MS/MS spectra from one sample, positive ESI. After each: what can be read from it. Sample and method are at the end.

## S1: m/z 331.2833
55.054: 69.6 "C4H7+"
57.070: 21.8 "C4H9+"
67.054: 51.6 "C5H7+"
69.070: 100.0 "C5H9+"
71.085: 11.0 "C5H11+"
79.054: 10.9 "C6H7+"
81.070: 86.3 "C6H9+"
83.085: 83.0 "C6H11+"
85.065: 10.5 "C5H9O+"
91.054: 12.5 "C7H7+"
93.070: 29.7 "C7H9+"
95.085: 80.0 "C7H11+"
97.065: 13.8 "C6H9O+"
97.101: 71.2 "C7H13+"
105.070: 13.0 "C8H9+"
107.085: 25.0 "C8H11+"
109.101: 41.4 "C8H13+"
111.080: 12.5 "C7H11O+"
111.117: 23.4 "C8H15+"
119.085: 9.9 "C9H11+"
121.101: 36.8 "C9H13+"
123.117: 19.6 "C9H15+"
125.132: 10.9 "C9H17+"
133.101: 16.1 "C10H13+ (C9H26O4 lost)"
135.116: 20.3 "C10H15+ (C9H24O4 lost)"
137.096: 10.3 "C9H13O+ (C10H26O3 lost)"
147.117: 11.1 "C11H15+ (C8H24O4 lost)"
149.132: 20.9 "C11H17+ (C8H22O4 lost)"
161.132: 13.3 "C12H17+ (C7H22O4 lost)"
167.143: 10.4 "C11H19O+ (C8H20O3 lost)"
175.148: 9.6 "C13H19+ (C6H20O4 lost)"
179.143: 9.3 "C12H19O+ (C7H20O3 lost)"
245.225: 33.8 "C18H29+ (CH10O4 lost)"
263.236: 52.3 "C18H31O+ (CH8O3 lost)"
281.247: 34.0 "C18H33O2+ (CH6O2 lost)"
313.273: 12.0 "C19H37O3+ (H2O lost)"
-> Tentatively methyl 10,18-dihydroxyoctadecanoate, COC(=O)CCCCCCCCC(O)CCCCCCCCO or a related isomer (C19H38O4, [M+H]+). Class: Fatty Acyls. Confidence 0.51. It comes off at 6.6 min.
Structure candidates for C19H38O4 [M+H]+, most likely first: 0.18 methyl 9,18-dihydroxyoctadecanoate, COC(=O)CCCCCCCC(O)CCCCCCCCCO | 0.16 methyl 10,18-dihydroxyoctadecanoate, COC(=O)CCCCCCCCC(O)CCCCCCCCO | 0.04 methyl 9,10-dihydroxyoctadecanoate, CCCCCCCCC(O)C(O)CCCCCCCC(=O)OC | 0.62 other

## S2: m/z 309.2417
55.018: 15.1 "C3H3O+"
55.054: 31.7 "C4H7+"
59.049: 9.5 "C3H7O+"
67.054: 50.4 "C5H7+"
69.070: 90.2 "C5H9+"
71.049: 8.4 "C4H7O+"
79.054: 40.1 "C6H7+"
81.070: 100.0 "C6H9+"
83.085: 15.0 "C6H11+"
85.064: 12.6 "C5H9O+"
91.066: 8.8
93.070: 44.3 "C7H9+"
95.085: 53.0 "C7H11+"
97.065: 18.5 "C6H9O+"
99.080: 17.6 "C6H11O+"
105.070: 25.9 "C8H9+"
107.085: 35.3 "C8H11+"
109.065: 9.4 "C7H9O+"
109.101: 13.4 "C8H13+"
119.085: 23.9 "C9H11+ (C10H22O3 lost)"
121.101: 34.6 "C9H13+ (C10H20O3 lost)"
123.080: 9.1 "C8H11O+ (C11H22O2 lost)"
123.117: 8.7 "C9H15+ (C10H18O3 lost)"
125.096: 34.1 "C8H13O+ (C11H20O2 lost)"
131.085: 10.4 "C10H11+ (C9H22O3 lost)"
133.101: 12.0 "C10H13+ (C9H20O3 lost)"
135.117: 43.5 "C10H15+ (C9H18O3 lost)"
145.101: 9.6 "C11H13+ (C8H20O3 lost)"
147.117: 25.3 "C11H15+ (C8H18O3 lost)"
149.133: 13.2 "C11H17+ (C8H16O3 lost)"
161.132: 12.4 "C12H17+ (C7H16O3 lost)"
171.116: 8.5
259.206: 15.8 "C18H27O+ (CH6O2 lost)"
277.215: 69.0 "C18H29O2+ (CH4O lost)"
291.232: 9.2 "C19H31O2+ (H2O lost)"
309.242: 47.0 "C19H33O3+ (precursor)"
-> A weak lead: FA 18:3;O methyl ester, C19H32O3, [M+H]+. Confidence 0.63. It comes off at 6.7 min.

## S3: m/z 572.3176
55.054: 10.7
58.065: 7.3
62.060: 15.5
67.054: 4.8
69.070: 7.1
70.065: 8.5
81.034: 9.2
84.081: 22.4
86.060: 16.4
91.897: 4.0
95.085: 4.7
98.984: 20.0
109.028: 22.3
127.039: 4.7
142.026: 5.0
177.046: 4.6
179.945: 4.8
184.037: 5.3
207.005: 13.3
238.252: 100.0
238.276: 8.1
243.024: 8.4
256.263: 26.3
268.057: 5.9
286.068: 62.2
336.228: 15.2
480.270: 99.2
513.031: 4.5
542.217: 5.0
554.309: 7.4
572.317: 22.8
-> Tentative formulas, best first: C25H51NO11P+, score 0.74; C30H47NNaO8+, score 0.25. If right, neutral C25H50NO11P, [M+H]+. If C25H51NO11P+: assigned ions: 554.309 C25H49NO10P+, 480.270 C22H43NO8P+, 336.228 C16H35NO4P+, 286.068 C8H17NO8P+, 268.057 C8H15NO7P+, 256.263 C16H34NO+, 238.252 C16H32N+, 207.005 C6H8O6P+, 184.037 C4H11NO5P+, 142.026 C2H9NO4P+, 127.039 C6H7O3+, 109.028 C6H5O2+, 98.984 H4O4P+, 95.085 C7H11+, 86.060 C4H8NO+, 84.081 C5H10N+, 81.034 C5H5O+, 70.065 C4H8N+, 69.070 C5H9+, 67.054 C5H7+, 62.060 C2H8NO+, 58.065 C3H8N+, 55.054 C4H7+. It comes off at 6.7 min.

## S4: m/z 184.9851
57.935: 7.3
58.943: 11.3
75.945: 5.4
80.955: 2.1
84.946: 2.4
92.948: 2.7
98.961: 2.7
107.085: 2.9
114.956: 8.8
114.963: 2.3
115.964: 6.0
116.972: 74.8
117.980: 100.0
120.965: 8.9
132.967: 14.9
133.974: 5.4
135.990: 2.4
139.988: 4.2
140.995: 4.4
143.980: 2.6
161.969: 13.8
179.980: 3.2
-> Reads as inorganic or metal-containing ion. Confidence 0.80. It comes off at 6.7 min.

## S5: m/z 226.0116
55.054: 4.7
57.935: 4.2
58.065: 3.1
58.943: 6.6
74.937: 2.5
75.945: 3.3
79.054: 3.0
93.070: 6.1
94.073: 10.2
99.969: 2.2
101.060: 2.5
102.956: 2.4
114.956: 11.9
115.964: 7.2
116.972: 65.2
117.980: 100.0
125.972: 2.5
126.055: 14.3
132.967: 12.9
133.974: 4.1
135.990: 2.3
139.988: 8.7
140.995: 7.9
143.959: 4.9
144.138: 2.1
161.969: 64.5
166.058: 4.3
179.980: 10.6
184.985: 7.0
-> Reads as inorganic or metal-containing ion. Confidence 0.80. It comes off at 6.7 min.

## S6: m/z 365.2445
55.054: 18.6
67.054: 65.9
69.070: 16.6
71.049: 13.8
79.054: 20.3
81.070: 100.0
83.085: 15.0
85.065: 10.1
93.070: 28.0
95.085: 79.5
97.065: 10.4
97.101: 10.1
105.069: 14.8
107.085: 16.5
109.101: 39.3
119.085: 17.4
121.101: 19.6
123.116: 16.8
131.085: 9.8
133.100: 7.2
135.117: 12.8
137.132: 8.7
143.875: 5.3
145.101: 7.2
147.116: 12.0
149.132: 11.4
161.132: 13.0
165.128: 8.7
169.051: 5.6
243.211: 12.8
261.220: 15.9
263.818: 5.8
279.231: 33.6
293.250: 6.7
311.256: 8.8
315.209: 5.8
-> Low-mass fragments fit 165.128 C11H17O+, 161.132 C12H17+, 149.132 C11H17+, 147.116 C11H15+, 145.101 C11H13+, 137.132 C10H17+, 135.117 C10H15+, 133.100 C10H13+, 131.085 C10H11+, 123.116 C9H15+, 121.101 C9H13+, 119.085 C9H11+, 109.101 C8H13+, 107.085 C8H11+, 105.069 C8H9+, 97.101 C7H13+, 97.065 C6H9O+, 95.085 C7H11+, 93.070 C7H9+, 85.065 C5H9O+, 83.085 C6H11+, 81.070 C6H9+, 79.054 C6H7+, 71.049 C4H7O+, 69.070 C5H9+, 67.054 C5H7+, 55.054 C4H7+. Tentative formulas, best first: C18H38O5P+, score 0.31. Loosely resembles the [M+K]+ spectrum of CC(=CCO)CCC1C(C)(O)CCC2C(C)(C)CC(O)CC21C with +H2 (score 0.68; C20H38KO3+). It comes off at 6.8 min.

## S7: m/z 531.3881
55.054: 32.3 "C4H7+"
67.054: 73.0 "C5H7+"
69.070: 100.0 "C5H9+"
71.049: 12.9 "C4H7O+"
79.054: 44.5 "C6H7+"
81.070: 93.9 "C6H9+"
83.049: 14.3 "C5H7O+"
83.085: 31.6 "C6H11+"
91.063: 10.6
93.070: 51.9 "C7H9+"
95.085: 86.3 "C7H11+"
97.065: 41.4 "C6H9O+"
105.070: 13.9 "C8H9+"
107.085: 47.5 "C8H11+"
109.101: 34.3 "C8H13+"
111.080: 10.5 "C7H11O+"
111.117: 13.3 "C8H15+"
119.085: 16.6 "C9H11+"
121.101: 30.9 "C9H13+"
123.117: 9.9 "C9H15+"
135.117: 82.9 "C10H15+"
145.101: 13.9 "C11H13+"
147.116: 19.1 "C11H15+"
149.132: 13.1 "C11H17+"
153.127: 45.8 "C10H17O+"
163.112: 9.5 "C11H15O+"
217.143: 67.0 "C11H21O4+"
243.210: 14.5 "C18H27+"
261.220: 21.9 "C18H29O+"
279.231: 96.7 "C18H31O2+"
297.242: 95.3 "C18H33O3+"
423.323: 9.6
441.334: 15.7 "C29H45O3+ (H10O5 lost)"
459.345: 63.1 "C29H47O4+ (H8O4 lost)"
477.356: 50.0 "C29H49O5+ (3 H2O lost)"
495.367: 33.8 "C29H51O6+ (2 H2O lost)"
-> Likely formula C29H54O8 ([M+H]+, ion C29H55O8+). Confidence 0.71. It comes off at 6.8 min.

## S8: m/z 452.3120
55.054: 13.3 "C4H7+"
57.034: 6.0 "C3H5O+"
57.070: 4.4 "C4H9+"
60.081: 17.0 "C3H10N+"
62.060: 21.8 "C2H8NO+"
67.054: 5.9 "C5H7+"
69.070: 13.0 "C5H9+"
71.073: 11.4
71.085: 3.3
79.054: 2.9
81.070: 9.2 "C6H9+"
83.085: 9.4 "C6H11+"
86.096: 81.4 "C5H12N+"
93.070: 5.7 "C7H9+"
95.085: 8.1 "C7H11+"
97.101: 4.6 "C7H13+"
98.984: 10.4 "H4O4P+"
104.107: 100.0 "C5H14NO+"
107.085: 4.3 "C8H11+"
109.101: 3.2
111.117: 3.0
121.101: 3.5
125.000: 58.0 "C2H6O4P+"
135.117: 3.5
155.010: 5.2 "C3H8O5P+"
181.026: 17.4 "C5H10O5P+"
184.073: 37.0 "C5H15NO4P+"
237.221: 5.6 "C16H29O+"
240.098: 9.6
280.263: 6.3 "C18H34NO+ (C4H13O5P lost)"
311.221: 3.5
311.258: 66.1 "C19H35O3+ (C3H12NO3P lost)"
311.292: 4.3
434.267: 3.9
452.313: 99.9 "C22H47NO6P+ (precursor)"
-> A weak lead: LPC O-14:1, C22H46NO6P, [M+H]+. Confidence 0.57. It comes off at 6.8 min.

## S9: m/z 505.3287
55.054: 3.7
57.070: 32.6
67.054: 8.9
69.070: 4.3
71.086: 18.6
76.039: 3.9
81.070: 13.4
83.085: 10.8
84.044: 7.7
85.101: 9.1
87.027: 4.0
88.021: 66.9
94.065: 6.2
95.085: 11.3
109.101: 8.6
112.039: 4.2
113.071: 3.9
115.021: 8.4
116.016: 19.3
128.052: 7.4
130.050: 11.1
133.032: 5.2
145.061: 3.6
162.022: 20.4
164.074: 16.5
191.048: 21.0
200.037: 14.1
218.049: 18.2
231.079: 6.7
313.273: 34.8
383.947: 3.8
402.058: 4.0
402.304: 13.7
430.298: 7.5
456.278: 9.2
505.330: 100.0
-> Precursor loses C2H5NO2 to 430.298. Low-mass fragments fit 145.061 C5H9N2O3+, 130.050 C5H8NO3+, 113.071 C5H9N2O+, 112.039 C5H6NO2+, 109.101 C8H13+, 95.085 C7H11+, 94.065 C6H8N+, 85.101 C6H13+, 84.044 C4H6NO+, 83.085 C6H11+, 81.070 C6H9+, 76.039 C2H6NO2+, 71.086 C5H11+, 69.070 C5H9+, 67.054 C5H7+, 57.070 C4H9+, 55.054 C4H7+. Tentative formulas, best first: C25H49N2O6S+, score 0.30. It comes off at 6.8 min.

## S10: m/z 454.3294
57.070: 2.5
60.081: 12.5 "C3H10N+"
67.054: 2.5
71.073: 3.5
81.070: 3.6
86.096: 26.0 "C5H12N+"
98.984: 3.3
104.107: 100.0 "C5H14NO+"
123.044: 12.2 "C7H7O2+"
124.047: 2.3
125.000: 14.2 "C2H6O4P+"
184.073: 15.5 "C5H15NO4P+"
312.261: 2.2
417.333: 2.8
418.338: 3.0
454.328: 33.0 "C22H49NO6P+ (precursor)"
-> Probably LPC O-14:0, C22H48NO6P, as [M+H]+. Confidence 0.80. It comes off at 6.8 min.

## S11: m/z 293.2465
55.054: 15.2 "C4H7+"
67.054: 85.4 "C5H7+"
69.070: 13.3 "C5H9+"
79.054: 15.6 "C6H7+"
81.070: 100.0 "C6H9+"
83.085: 9.7 "C6H11+"
93.070: 15.5 "C7H9+"
95.085: 85.2 "C7H11+ (C12H22O2 lost)"
97.065: 3.1
97.101: 6.3 "C7H13+ (C12H20O2 lost)"
105.070: 8.4 "C8H9+ (C11H24O2 lost)"
107.085: 11.0 "C8H11+ (C11H22O2 lost)"
109.101: 36.7 "C8H13+ (C11H20O2 lost)"
119.085: 7.0 "C9H11+ (C10H22O2 lost)"
121.101: 14.8 "C9H13+ (C10H20O2 lost)"
123.117: 18.2 "C9H15+ (C10H18O2 lost)"
125.096: 6.0 "C8H13O+ (C11H20O lost)"
131.085: 4.5 "C10H11+ (C9H22O2 lost)"
133.101: 7.0 "C10H13+ (C9H20O2 lost)"
135.116: 8.8 "C10H15+ (C9H18O2 lost)"
137.132: 8.6 "C10H17+ (C9H16O2 lost)"
145.101: 3.4
147.116: 9.1 "C11H15+ (C8H18O2 lost)"
149.132: 3.9
151.111: 3.6
151.148: 3.2
159.116: 2.7
161.132: 8.5 "C12H17+ (C7H16O2 lost)"
163.148: 3.4
165.127: 6.4 "C11H17O+ (C8H16O lost)"
173.132: 3.6
179.143: 4.6 "C12H19O+ (C7H14O lost)"
187.148: 2.8
243.210: 11.9 "C18H27+ (CH6O2 lost)"
261.220: 13.9 "C18H29O+ (CH4O lost)"
293.246: 20.0 "C19H33O2+ (precursor)"
-> A weak lead: FA 18:3 methyl ester, C19H32O2, [M+H]+. Confidence 0.59. It comes off at 6.9 min.

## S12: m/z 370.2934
55.054: 8.0 "C4H7+"
56.050: 2.2 "C3H6N+"
60.044: 26.1 "C2H6NO+"
67.054: 21.9 "C5H7+"
69.070: 8.6 "C5H9+"
71.049: 2.6 "C4H7O+"
79.054: 6.6 "C6H7+"
81.070: 28.3 "C6H9+"
83.085: 4.0 "C6H11+"
85.065: 1.9 "C5H9O+"
93.070: 7.4 "C7H9+"
95.085: 24.2 "C7H11+"
97.101: 2.2 "C7H13+"
105.070: 3.2 "C8H9+"
107.085: 4.8 "C8H11+"
109.101: 10.7 "C8H13+"
111.080: 1.8 "C7H11O+"
119.085: 3.3 "C9H11+"
121.101: 4.1 "C9H13+"
123.116: 3.6 "C9H15+"
131.085: 1.9 "C10H11+"
133.101: 3.0 "C10H13+"
135.117: 3.4 "C10H15+"
137.096: 1.9 "C9H13O+"
145.101: 1.8 "C11H13+"
147.116: 2.0 "C11H15+"
149.132: 1.6 "C11H17+"
154.122: 4.6 "C9H16NO+"
158.154: 5.6 "C9H20NO+"
161.132: 2.1 "C12H17+"
186.148: 2.6 "C10H20NO2+ (C11H20O2 lost)"
261.220: 1.7 "C18H29O+ (C3H11NO3 lost)"
264.268: 1.8 "C18H34N+ (C3H6O4 lost)"
296.258: 3.8 "C18H34NO2+ (C3H6O2 lost)"
328.284: 13.2 "C19H38NO3+ (C2H2O lost)"
370.294: 100.0 "C21H40NO4+ (precursor)"
-> Tentative composition C21H40NO4+. Confidence 0.57. It comes off at 6.9 min.

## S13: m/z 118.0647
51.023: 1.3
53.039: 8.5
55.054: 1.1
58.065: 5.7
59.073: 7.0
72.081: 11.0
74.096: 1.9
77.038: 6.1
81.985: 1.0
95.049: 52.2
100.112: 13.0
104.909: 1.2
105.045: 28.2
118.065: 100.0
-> Tentative composition C8H8N+. It comes off at 6.9 min.

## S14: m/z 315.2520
55.054: 21.7 "C4H7+"
57.070: 6.0 "C4H9+"
67.054: 68.3 "C5H7+"
69.070: 34.1 "C5H9+"
71.049: 11.4 "C4H7O+"
79.054: 24.5 "C6H7+"
81.070: 100.0 "C6H9+"
83.049: 5.2 "C5H7O+"
83.085: 14.4 "C6H11+"
85.065: 11.0 "C5H9O+"
93.070: 27.3 "C7H9+"
95.085: 82.4 "C7H11+"
97.065: 8.3 "C6H9O+"
97.101: 12.3 "C7H13+"
105.070: 8.4 "C8H9+"
107.085: 16.7 "C8H11+"
109.101: 41.0 "C8H13+"
119.085: 8.9 "C9H11+ (C9H24O4 lost)"
121.101: 24.4 "C9H13+ (C9H22O4 lost)"
123.117: 18.0 "C9H15+ (C9H20O4 lost)"
131.085: 8.3 "C10H11+ (C8H24O4 lost)"
133.101: 9.3 "C10H13+ (C8H22O4 lost)"
135.117: 16.2 "C10H15+ (C8H20O4 lost)"
137.132: 11.6 "C10H17+ (C8H18O4 lost)"
139.112: 10.9 "C9H15O+ (C9H20O3 lost)"
147.116: 13.5 "C11H15+ (C7H20O4 lost)"
149.132: 6.9 "C11H17+ (C7H18O4 lost)"
159.116: 7.0 "C12H15+ (C6H20O4 lost)"
161.132: 9.9 "C12H17+ (C6H18O4 lost)"
165.127: 6.7 "C11H17O+ (C7H18O3 lost)"
203.127: 12.6 "C10H19O4+ (C8H16 lost)"
243.210: 8.2 "C18H27+ (H8O4 lost)"
259.189: 6.5 "C14H27O4+ (C4H8 lost)"
261.220: 24.7 "C18H29O+ (3 H2O lost)"
279.231: 81.3 "C18H31O2+ (2 H2O lost)"
297.242: 20.3 "C18H33O3+ (H2O lost)"
-> A weak lead: FA 18:1;O2, C18H34O4, [M+H]+. Confidence 0.55. It comes off at 6.9 min.

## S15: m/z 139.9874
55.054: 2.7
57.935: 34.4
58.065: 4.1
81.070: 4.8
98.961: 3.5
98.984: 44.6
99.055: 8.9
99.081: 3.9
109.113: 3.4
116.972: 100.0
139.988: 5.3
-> Reads as inorganic or metal-containing ion. A better scan would help confirm this. Confidence 0.78. It comes off at 6.9 min.

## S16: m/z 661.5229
55.054: 21.7 "C4H7+"
67.054: 61.1 "C5H7+"
69.070: 23.2 "C5H9+"
71.049: 7.1 "C4H7O+"
79.054: 21.4 "C6H7+"
81.070: 100.0 "C6H9+"
83.085: 16.6 "C6H11+"
85.064: 7.5 "C5H9O+"
93.070: 25.7 "C7H9+"
95.085: 77.0 "C7H11+"
97.065: 4.7 "C6H9O+"
97.101: 13.6 "C7H13+"
105.069: 9.5 "C8H9+"
107.085: 21.8 "C8H11+"
109.101: 44.6 "C8H13+"
119.085: 7.3 "C9H11+"
121.101: 22.9 "C9H13+"
123.117: 16.1 "C9H15+"
131.085: 5.6 "C10H11+"
133.101: 8.7 "C10H13+"
135.116: 11.9 "C10H15+"
137.132: 7.6 "C10H17+"
139.111: 4.0 "C9H15O+"
147.117: 11.2 "C11H15+"
149.132: 4.8 "C11H17+"
161.132: 7.9 "C12H17+"
187.148: 4.2 "C14H19+"
210.754: 4.0
243.210: 7.7 "C18H27+"
261.220: 18.9 "C18H29O+"
279.231: 94.5 "C18H31O2+"
297.242: 67.3 "C18H33O3+"
311.257: 12.7 "C19H35O3+"
329.266: 18.1
409.791: 3.9
633.160: 4.8
-> Tentative composition C37H73O9+. This ion alone may not settle the call. Confidence 0.62. It comes off at 7.0 min.

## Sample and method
Organism: Mus musculus
MS platform: Q Exactive
Extract: 70% methanol
Genotype: wild type
Material: feces
Dataset: BAAT knockout mouse metabolome
Tags: Mouse, bile acid, BAAT
